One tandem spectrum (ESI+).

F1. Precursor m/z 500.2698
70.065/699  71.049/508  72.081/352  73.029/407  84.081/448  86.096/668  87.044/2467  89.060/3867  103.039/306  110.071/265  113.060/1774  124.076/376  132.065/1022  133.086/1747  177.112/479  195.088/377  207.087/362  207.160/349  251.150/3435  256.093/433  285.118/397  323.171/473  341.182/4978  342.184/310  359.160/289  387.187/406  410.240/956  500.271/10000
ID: Best ion formula, uncertain: C22H38N5O8+. The call may need more than this one scan. Elutes at 3.1 min.
Peaks:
70.065 C4H8N+
71.049 C4H7O+
72.081 C4H10N+
73.029 C3H5O2+
84.081 C5H10N+
86.096 C5H12N+
87.044 C4H7O2+
89.060 C4H9O2+
103.039 C4H7O3+
110.071 C5H8N3+
113.060 C6H9O2+
124.076 C7H10NO+
132.065 C5H10NO3+
177.112 C8H17O4+
195.088 C8H11N4O2+
207.160 C11H19N4+
256.093 C10H14N3O5+
285.118 C11H17N4O5+
341.182 C15H25N4O5+ loss of C7H13NO3
359.160 C19H23N2O5+ loss of C3H15N3O3
387.187 C16H27N4O7+ loss of C6H11NO
410.240 C19H32N5O5+ loss of C3H6O3
500.271 precursor

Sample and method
Source: Homo sapiens
Instrument: Q Exactive
Study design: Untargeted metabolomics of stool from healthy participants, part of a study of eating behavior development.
Material: stool
Extract: ethanol-water (9:1)
Clinical group: healthy
Method: C18 RP-UHPLC, Q Exactive, positive mode
Study: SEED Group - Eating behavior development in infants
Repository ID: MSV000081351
